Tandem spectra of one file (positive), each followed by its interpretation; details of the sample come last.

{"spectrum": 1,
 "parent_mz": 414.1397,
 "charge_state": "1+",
 "peaks": [[379.102, 1.000], [397.114, 0.639, "C18H21O10+"], [361.093, 0.614, "C18H17O8+"], [333.098, 0.550, "C17H17O7+"], [351.111, 0.414], [361.130, 0.371], [315.087, 0.364, "C17H15O6+"], [315.123, 0.258], [85.029, 0.249, "C4H5O2+"], [111.044, 0.217, "C6H7O2+"], [379.142, 0.215], [287.091, 0.211, "C16H15O5+"], [305.101, 0.196], [343.084, 0.191], [343.117, 0.183], [333.134, 0.177], [243.102, 0.176, "C15H15O3+"], [127.039, 0.170, "C6H7O3+"], [141.055, 0.166, "C7H9O3+"], [259.097, 0.165, "C15H15O4+"], [396.128, 0.164], [99.044, 0.153, "C5H7O2+"], [97.028, 0.152, "C5H5O2+"], [101.060, 0.150, "C5H9O2+"], [273.076, 0.149, "C15H13O5+"], [241.086, 0.140, "C15H13O3+"], [297.113, 0.137], [269.119, 0.134], [271.097, 0.129, "C16H15O4+"], [378.120, 0.129, "C18H20NO8+"], [414.140, 0.124, "precursor"], [138.055, 0.122], [227.107, 0.121, "C15H15O2+"], [289.109, 0.118], [83.049, 0.114, "C5H7O+"], [369.129, 0.114]]}
Interpretation: C18H24NO10+; most likely C18H20O10 as [M+NH4]+. No structure assigned. (p = 0.88). Elutes at 0.7 min.

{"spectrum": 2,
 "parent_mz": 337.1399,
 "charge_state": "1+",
 "peaks": [[337.140, 1.000, "precursor"], [319.130, 0.224, "C16H19N2O5+"], [319.092, 0.122], [305.114, 0.081, "C15H17N2O5+"], [320.119, 0.071], [275.139, 0.062, "C15H19N2O3+"], [277.119, 0.047, "C14H17N2O4+"], [291.135, 0.046, "C15H19N2O4+"], [138.055, 0.046, "C7H8NO2+"], [319.162, 0.045], [126.055, 0.041, "C6H8NO2+"], [291.098, 0.041, "C14H15N2O5+"], [301.117, 0.039], [292.122, 0.038], [293.151, 0.038], [261.123, 0.037, "C14H17N2O3+"], [85.028, 0.036, "C4H5O2+"], [273.123, 0.035, "C15H17N2O3+"], [305.149, 0.035], [302.101, 0.033], [152.071, 0.028, "C8H10NO2+"], [83.049, 0.028, "C5H7O+"], [276.087, 0.027, "C14H14NO5+"], [168.065, 0.027, "C8H10NO3+"], [248.092, 0.027, "C13H14NO4+"], [111.044, 0.025, "C6H7O2+"], [247.144, 0.025, "C14H19N2O2+"], [110.060, 0.024, "C6H8NO+"], [87.044, 0.024, "C4H7O2+"], [166.086, 0.024, "C9H12NO2+"], [231.114, 0.024, "C13H15N2O2+"], [95.049, 0.023, "C6H7O+"], [140.071, 0.022, "C7H10NO2+"], [164.071, 0.022, "C9H10NO2+"], [101.060, 0.021, "C5H9O2+"], [142.939, 0.021]]}
Interpretation: C16H21N2O6+; most likely C16H20N2O6 as [M+H]+. No structure assigned. (p = 0.72). Elutes at 0.7 min.

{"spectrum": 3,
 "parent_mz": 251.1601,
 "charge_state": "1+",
 "peaks": [[170.081, 1.000, "C8H12NO3+"], [188.092, 0.656, "C8H14NO4+"], [128.071, 0.280, "C6H10NO2+"], [111.044, 0.173, "C6H7O2+"], [126.055, 0.154, "C6H8NO2+"], [206.103, 0.082, "C8H16NO5+"], [174.076, 0.061, "C7H12NO4+"], [152.071, 0.051, "C8H10NO2+"], [84.045, 0.049, "C4H6NO+"], [110.060, 0.047, "C6H8NO+"], [83.049, 0.041, "C5H7O+"], [85.029, 0.041, "C4H5O2+"], [97.028, 0.034], [156.065, 0.030], [82.065, 0.025], [233.120, 0.022], [114.055, 0.020], [86.060, 0.018], [96.044, 0.016], [129.055, 0.016], [99.044, 0.015], [205.123, 0.015], [163.112, 0.012], [98.060, 0.012], [115.039, 0.012], [146.081, 0.012], [138.054, 0.011], [133.102, 0.011]]}
Interpretation: C10H23N2O5+; most likely C10H19NO5 as [M+NH4]+. No structure assigned. Likely class: Organooxygen compounds. (p = 0.80). Elutes at 0.9 min.

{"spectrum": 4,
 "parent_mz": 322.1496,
 "peaks": [[290.160, 1.000], [135.044, 0.841, "C8H7O2+"], [162.113, 0.784, "C7H16NO3+"], [195.065, 0.628, "C10H11O4+"], [290.124, 0.422, "C12H20NO7+"], [304.133, 0.344], [305.112, 0.297], [286.128, 0.255, "C13H20NO6+"], [110.060, 0.251, "C6H8NO+"], [83.049, 0.239, "C5H7O+"], [111.045, 0.236, "C6H7O2+"], [125.060, 0.234, "C7H9O2+"], [181.049, 0.231], [85.029, 0.210, "C4H5O2+"], [152.071, 0.210, "C8H10NO2+"], [149.060, 0.205, "C9H9O2+"], [153.055, 0.205, "C8H9O3+"], [126.055, 0.199, "C6H8NO2+"], [97.029, 0.192, "C5H5O2+"], [272.113, 0.183, "C12H18NO6+"], [138.055, 0.180, "C7H8NO2+"], [146.081, 0.178, "C6H12NO3+"], [98.060, 0.171, "C5H8NO+"], [194.082, 0.169, "C10H12NO3+"], [144.102, 0.168, "C7H14NO2+"], [212.092, 0.166, "C10H14NO4+"], [99.044, 0.161, "C5H7O2+"], [268.118, 0.158, "C13H18NO5+"], [134.060, 0.157, "C8H8NO+"], [128.071, 0.157, "C6H10NO2+"], [254.102, 0.156, "C12H16NO5+"], [160.097, 0.153, "C7H14NO3+"], [227.090, 0.151], [277.118, 0.149], [142.086, 0.137, "C7H12NO2+"], [244.118, 0.136, "C11H18NO5+"]]}
Interpretation: C13H24NO8+; most likely C13H23NO8 as [M+H]+. No structure assigned. (p = 0.83). Elutes at 1.1 min.

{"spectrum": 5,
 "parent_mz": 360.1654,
 "peaks": [[325.092, 1.000], [325.129, 0.798, "C16H21O7+"], [307.118, 0.780, "C16H19O6+"], [279.087, 0.677, "C14H15O6+"], [307.082, 0.600], [297.097, 0.580, "C14H17O7+"], [261.112, 0.566, "C15H17O4+"], [279.123, 0.465, "C15H19O5+"], [343.102, 0.454], [261.076, 0.404, "C14H13O5+"], [233.081, 0.389, "C13H13O4+"], [289.107, 0.367, "C16H17O5+"], [87.044, 0.334, "C4H7O2+"], [251.092, 0.323, "C13H15O5+"], [343.138, 0.279], [205.086, 0.270], [233.117, 0.246, "C14H17O3+"], [243.102, 0.233, "C15H15O3+"], [217.087, 0.224, "C13H13O3+"], [219.102, 0.215, "C13H15O3+"], [215.107, 0.214, "C14H15O2+"], [189.091, 0.213, "C12H13O2+"], [289.071, 0.210], [265.071, 0.197, "C13H13O6+"], [247.097, 0.178, "C14H15O4+"], [191.070, 0.174, "C11H11O3+"], [163.076, 0.172, "C10H11O2+"], [191.107, 0.171, "C12H15O2+"], [173.096, 0.171, "C12H13O+"], [297.133, 0.170, "C15H21O6+"], [219.066, 0.165], [147.081, 0.162, "C10H11O+"], [235.097, 0.160, "C13H15O4+"], [237.076, 0.154], [187.076, 0.154, "C12H11O2+"], [175.076, 0.151, "C11H11O2+"]]}
Interpretation: C16H26NO8+; most likely C16H22O8 as [M+NH4]+. No structure assigned. (p = 0.99). Elutes at 2.8 min.

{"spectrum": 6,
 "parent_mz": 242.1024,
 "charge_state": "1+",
 "peaks": [[182.081, 1.000, "C9H12NO3+"], [196.170, 0.679], [224.092, 0.624, "C11H14NO4+"], [242.100, 0.506, "precursor"], [196.097, 0.275, "C10H14NO3+"], [168.066, 0.186, "C8H10NO3+"], [192.066, 0.179, "C10H10NO3+"], [136.076, 0.176, "C8H10NO+"], [164.070, 0.144, "C9H10NO2+"], [210.076, 0.139, "C10H12NO4+"], [111.044, 0.124, "C6H7O2+"], [224.125, 0.121], [225.087, 0.113], [138.091, 0.102, "C8H12NO+"], [128.071, 0.095, "C6H10NO2+"], [179.070, 0.078, "C10H11O3+"], [122.060, 0.073, "C7H8NO+"], [107.086, 0.070, "C8H11+"], [115.075, 0.068, "C6H11O2+"], [154.086, 0.065, "C8H12NO2+"], [163.076, 0.064, "C10H11O2+"], [150.055, 0.058, "C8H8NO2+"], [207.101, 0.058], [206.081, 0.057, "C11H12NO3+"], [178.085, 0.056], [210.111, 0.055], [105.070, 0.055, "C8H9+"], [93.070, 0.054, "C7H9+"], [114.091, 0.054, "C6H12NO+"], [150.091, 0.052, "C9H12NO+"], [140.071, 0.051, "C7H10NO2+"], [225.125, 0.051], [207.066, 0.050, "C11H11O4+"], [164.107, 0.049, "C10H14NO+"], [133.101, 0.049], [200.092, 0.049, "C9H14NO4+"]]}
Interpretation: C11H16NO5+; most likely C11H15NO5 as [M+H]+. No structure assigned. (p = 0.88). Elutes at 3.3 min.

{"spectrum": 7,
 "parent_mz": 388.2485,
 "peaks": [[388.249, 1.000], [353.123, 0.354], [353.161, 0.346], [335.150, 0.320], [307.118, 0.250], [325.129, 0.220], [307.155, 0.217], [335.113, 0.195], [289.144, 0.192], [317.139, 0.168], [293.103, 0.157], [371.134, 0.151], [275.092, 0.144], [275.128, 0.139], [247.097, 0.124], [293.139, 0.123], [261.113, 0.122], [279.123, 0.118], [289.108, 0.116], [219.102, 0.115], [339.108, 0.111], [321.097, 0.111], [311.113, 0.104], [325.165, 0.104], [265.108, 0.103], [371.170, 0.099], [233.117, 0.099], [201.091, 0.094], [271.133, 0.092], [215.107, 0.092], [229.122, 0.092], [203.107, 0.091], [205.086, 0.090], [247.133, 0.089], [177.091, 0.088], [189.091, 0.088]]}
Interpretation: No confident formula. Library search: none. Elutes at 4.9 min.

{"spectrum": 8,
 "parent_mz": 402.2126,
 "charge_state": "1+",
 "peaks": [[367.138, 1.000], [367.176, 0.882, "C19H27O7+"], [349.165, 0.852, "C19H25O6+"], [321.133, 0.782, "C17H21O6+"], [339.144, 0.737, "C17H23O7+"], [349.128, 0.667], [321.170, 0.610, "C18H25O5+"], [307.118, 0.574, "C16H19O6+"], [353.123, 0.540], [289.144, 0.519, "C17H21O4+"], [303.159, 0.502, "C18H23O4+"], [289.107, 0.493, "C16H17O5+"], [331.154, 0.490, "C19H23O5+"], [385.144, 0.444], [307.154, 0.423, "C17H23O5+"], [335.112, 0.415], [293.139, 0.403, "C16H21O5+"], [275.128, 0.380, "C16H19O4+"], [261.112, 0.373], [335.149, 0.365, "C18H23O6+"], [325.128, 0.355, "C16H21O7+"], [279.123, 0.354], [229.123, 0.333], [317.139, 0.322, "C18H21O5+"], [243.138, 0.321, "C16H19O2+"], [247.097, 0.315], [303.123, 0.307, "C17H19O5+"], [219.101, 0.300, "C13H15O3+"], [233.117, 0.291], [243.102, 0.288], [325.165, 0.286, "C17H25O6+"], [261.149, 0.284, "C16H21O3+"], [215.108, 0.277, "C14H15O2+"], [285.149, 0.276, "C18H21O3+"], [135.081, 0.275], [181.086, 0.275, "C10H13O3+"]]}
Interpretation: C19H32NO8+; most likely C19H28O8 as [M+NH4]+. No structure assigned. (p = 0.96). Elutes at 5.6 min.

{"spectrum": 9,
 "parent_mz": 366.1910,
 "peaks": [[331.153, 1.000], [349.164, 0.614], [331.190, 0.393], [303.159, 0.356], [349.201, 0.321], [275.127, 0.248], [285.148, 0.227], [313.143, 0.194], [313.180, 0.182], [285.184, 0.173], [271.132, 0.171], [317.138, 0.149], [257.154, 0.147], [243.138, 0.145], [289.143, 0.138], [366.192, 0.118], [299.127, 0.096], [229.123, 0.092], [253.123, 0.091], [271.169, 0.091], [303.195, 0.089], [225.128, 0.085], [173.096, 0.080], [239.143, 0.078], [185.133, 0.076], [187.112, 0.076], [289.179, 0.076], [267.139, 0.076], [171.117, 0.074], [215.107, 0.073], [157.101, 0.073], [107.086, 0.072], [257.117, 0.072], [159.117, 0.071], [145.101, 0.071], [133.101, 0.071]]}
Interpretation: C19H28NO6+; most likely C19H24O6 as [M+NH4]+. No structure assigned. Elutes at 7.7 min.

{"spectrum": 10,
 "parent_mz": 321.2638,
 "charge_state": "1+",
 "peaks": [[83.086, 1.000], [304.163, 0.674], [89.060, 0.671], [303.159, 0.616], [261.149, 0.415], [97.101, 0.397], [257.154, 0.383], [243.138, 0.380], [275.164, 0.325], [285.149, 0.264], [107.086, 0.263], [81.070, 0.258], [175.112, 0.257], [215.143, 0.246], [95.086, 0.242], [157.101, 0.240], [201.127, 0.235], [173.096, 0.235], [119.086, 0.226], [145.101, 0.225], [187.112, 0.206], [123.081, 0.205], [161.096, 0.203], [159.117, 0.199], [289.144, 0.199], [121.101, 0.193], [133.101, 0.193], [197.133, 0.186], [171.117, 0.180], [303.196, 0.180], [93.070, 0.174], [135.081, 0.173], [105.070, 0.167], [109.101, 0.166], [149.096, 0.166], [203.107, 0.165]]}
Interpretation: C17H37O5+; most likely C17H36O5 as [M+H]+. No structure assigned. Elutes at 7.8 min.

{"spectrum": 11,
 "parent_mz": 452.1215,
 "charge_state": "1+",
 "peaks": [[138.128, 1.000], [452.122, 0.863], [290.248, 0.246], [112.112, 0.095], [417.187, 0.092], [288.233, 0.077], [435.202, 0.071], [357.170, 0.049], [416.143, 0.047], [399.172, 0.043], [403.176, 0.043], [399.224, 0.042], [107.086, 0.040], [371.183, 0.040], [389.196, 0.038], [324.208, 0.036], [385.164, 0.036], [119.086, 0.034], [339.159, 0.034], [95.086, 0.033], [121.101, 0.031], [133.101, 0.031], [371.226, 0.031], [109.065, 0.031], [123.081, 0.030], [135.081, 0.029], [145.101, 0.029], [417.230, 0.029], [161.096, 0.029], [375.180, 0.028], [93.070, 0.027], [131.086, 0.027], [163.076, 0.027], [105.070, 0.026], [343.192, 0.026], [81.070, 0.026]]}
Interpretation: Small ions: 138.128 C9H16N+, 112.112 C7H14N+. No confident formula. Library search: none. Elutes at 7.9 min.

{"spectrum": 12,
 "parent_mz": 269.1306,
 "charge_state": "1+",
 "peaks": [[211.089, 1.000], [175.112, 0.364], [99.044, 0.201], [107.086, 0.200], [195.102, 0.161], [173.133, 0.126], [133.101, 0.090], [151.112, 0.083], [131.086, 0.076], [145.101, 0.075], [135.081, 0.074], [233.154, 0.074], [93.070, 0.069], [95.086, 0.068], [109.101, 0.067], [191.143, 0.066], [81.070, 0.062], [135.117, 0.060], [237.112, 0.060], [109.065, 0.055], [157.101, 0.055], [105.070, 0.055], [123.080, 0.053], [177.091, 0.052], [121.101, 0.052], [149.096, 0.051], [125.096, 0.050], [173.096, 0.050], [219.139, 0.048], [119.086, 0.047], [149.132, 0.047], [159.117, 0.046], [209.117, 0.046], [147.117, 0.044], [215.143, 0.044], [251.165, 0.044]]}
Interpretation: Small ions: 173.133 C13H17+, 157.101 C12H13+, 151.112 C10H15O+, 149.096 C10H13O+, 135.117 C10H15+, 131.086 C10H11+, 125.096 C8H13O+, 123.080 C8H11O+, 121.101 C9H13+, 109.101 C8H13+, 109.065 C7H9O+, 107.086 C8H11+, 105.070 C8H9+, 99.044 C5H7O2+, 95.086 C7H11+, 93.070 C7H9+, 81.070 C6H9+. Ranked ion formulas (unconfirmed): C14H22O3P+ (93% of fragment height). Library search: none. Elutes at 8.6 min.

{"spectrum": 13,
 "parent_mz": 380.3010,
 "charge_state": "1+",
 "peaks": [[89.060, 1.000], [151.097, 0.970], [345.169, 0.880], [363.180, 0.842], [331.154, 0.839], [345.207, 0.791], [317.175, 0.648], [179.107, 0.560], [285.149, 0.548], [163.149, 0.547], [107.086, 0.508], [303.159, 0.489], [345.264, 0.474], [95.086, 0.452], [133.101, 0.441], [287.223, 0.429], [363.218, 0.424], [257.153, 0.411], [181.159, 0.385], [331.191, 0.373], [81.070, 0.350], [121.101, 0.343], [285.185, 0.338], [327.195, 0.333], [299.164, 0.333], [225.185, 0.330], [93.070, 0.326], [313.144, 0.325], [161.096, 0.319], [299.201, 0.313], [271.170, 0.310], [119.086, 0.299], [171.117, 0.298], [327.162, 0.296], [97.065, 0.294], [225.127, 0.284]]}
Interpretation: Best ion formula, uncertain: C19H42NO6+. Another ion of the same compound would help confirm this. Some main peaks are unassigned, so the spectrum may be mixed. Elutes at 9.0 min.

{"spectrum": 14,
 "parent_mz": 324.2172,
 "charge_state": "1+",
 "peaks": [[307.190, 1.000], [289.180, 0.601, "C18H25O3+"], [233.154, 0.502, "C15H21O2+"], [261.185, 0.319, "C17H25O2+"], [271.169, 0.212, "C18H23O2+"], [307.154, 0.179], [243.175, 0.160, "C17H23O+"], [306.207, 0.146, "C18H28NO3+"], [135.081, 0.141], [247.170, 0.122, "C16H23O2+"], [133.101, 0.117], [107.086, 0.113, "C8H11+"], [95.086, 0.111, "C7H11+"], [289.144, 0.104], [119.086, 0.101, "C9H11+"], [159.117, 0.100, "C12H15+"], [121.101, 0.096, "C9H13+"], [147.117, 0.089, "C11H15+"], [231.138, 0.089, "C15H19O2+"], [155.107, 0.087, "C9H15O2+"], [229.123, 0.086, "C15H17O2+"], [109.101, 0.085, "C8H13+"], [187.112, 0.083], [187.148, 0.082, "C14H19+"], [145.101, 0.081], [275.164, 0.077, "C17H23O3+"], [203.144, 0.076, "C14H19O+"], [173.132, 0.076, "C13H17+"], [161.133, 0.074, "C12H17+"], [153.091, 0.074, "C9H13O2+"], [161.096, 0.071, "C11H13O+"], [215.179, 0.071, "C16H23+"], [201.164, 0.070, "C15H21+"], [247.133, 0.070, "C15H19O3+"], [261.149, 0.069, "C16H21O3+"], [81.070, 0.068, "C6H9+"]]}
Interpretation: C18H30NO4+; most likely C18H26O4 as [M+NH4]+. No structure assigned. (p = 0.95). Elutes at 9.2 min.

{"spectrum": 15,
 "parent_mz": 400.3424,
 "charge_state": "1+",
 "peaks": [[281.248, 1.000, "C18H33O2+"], [400.342, 0.398, "precursor"], [121.101, 0.173, "C9H13+"], [95.086, 0.165, "C7H11+"], [197.081, 0.144], [81.070, 0.139, "C6H9+"], [225.148, 0.139], [107.086, 0.130, "C8H11+"], [113.060, 0.107, "C6H9O2+"], [93.070, 0.101, "C7H9+"], [109.101, 0.100, "C8H13+"], [99.044, 0.089, "C5H7O2+"], [133.101, 0.080], [119.086, 0.079, "C9H11+"], [83.086, 0.073, "C6H11+"], [135.117, 0.072, "C10H15+"], [123.117, 0.061, "C9H15+"], [157.101, 0.060, "C12H13+"], [159.117, 0.060, "C12H15+"], [145.102, 0.059], [383.228, 0.058], [105.070, 0.057, "C8H9+"], [149.060, 0.057, "C9H9O2+"], [123.080, 0.057, "C8H11O+"], [109.065, 0.056, "C7H9O+"], [171.117, 0.054, "C13H15+"], [147.117, 0.053, "C11H15+"], [135.081, 0.053], [149.096, 0.053, "C10H13O+"], [85.065, 0.053, "C5H9O+"], [111.081, 0.052, "C7H11O+"], [95.049, 0.052, "C6H7O+"], [83.049, 0.052, "C5H7O+"], [161.060, 0.049], [79.055, 0.048, "C6H7+"], [97.101, 0.047, "C7H13+"]]}
Interpretation: Best ion formula, uncertain: C23H46NO4+. This scan alone may not settle the call. (p = 0.89). Elutes at 9.7 min.

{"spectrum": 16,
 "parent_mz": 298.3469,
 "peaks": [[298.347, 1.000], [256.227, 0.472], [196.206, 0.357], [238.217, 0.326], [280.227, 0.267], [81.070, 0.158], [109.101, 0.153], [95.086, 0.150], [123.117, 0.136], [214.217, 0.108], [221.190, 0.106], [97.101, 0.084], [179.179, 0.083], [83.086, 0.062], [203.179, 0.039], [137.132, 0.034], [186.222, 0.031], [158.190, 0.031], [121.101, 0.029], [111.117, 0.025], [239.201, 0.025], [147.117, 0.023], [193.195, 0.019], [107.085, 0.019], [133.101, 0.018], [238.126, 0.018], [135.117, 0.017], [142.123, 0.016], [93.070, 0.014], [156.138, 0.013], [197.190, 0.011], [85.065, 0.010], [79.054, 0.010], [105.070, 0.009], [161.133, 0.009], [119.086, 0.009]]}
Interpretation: Small ions: 158.190 C10H24N+, 97.101 C7H13+, 95.086 C7H11+, 83.086 C6H11+, 81.070 C6H9+. No confident formula. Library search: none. Elutes at 9.9 min.

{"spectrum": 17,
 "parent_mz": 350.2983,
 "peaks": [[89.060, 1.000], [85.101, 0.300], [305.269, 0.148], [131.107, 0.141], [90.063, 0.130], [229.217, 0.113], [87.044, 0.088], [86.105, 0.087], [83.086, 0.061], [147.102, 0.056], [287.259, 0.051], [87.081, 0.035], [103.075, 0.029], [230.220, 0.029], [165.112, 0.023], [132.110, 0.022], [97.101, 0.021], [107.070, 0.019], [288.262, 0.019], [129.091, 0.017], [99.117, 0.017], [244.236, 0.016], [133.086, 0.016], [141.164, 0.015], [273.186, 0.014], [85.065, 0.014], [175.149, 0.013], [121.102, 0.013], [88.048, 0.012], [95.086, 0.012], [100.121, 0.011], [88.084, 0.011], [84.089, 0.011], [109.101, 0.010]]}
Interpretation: C19H41O5+; most likely C19H40O5 as [M+H]+. No structure assigned. What was isolated is the M+1 isotope of that ion. (p = 0.86). Elutes at 10.5 min.

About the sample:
Source given for the study: Ocean Environmental Samples
Acquired on: Q Exactive
Study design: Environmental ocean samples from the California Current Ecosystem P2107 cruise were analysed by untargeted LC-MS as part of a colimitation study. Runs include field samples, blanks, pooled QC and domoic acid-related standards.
Method: Q Exactive
Title: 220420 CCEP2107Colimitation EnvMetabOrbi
Keywords: Ocean
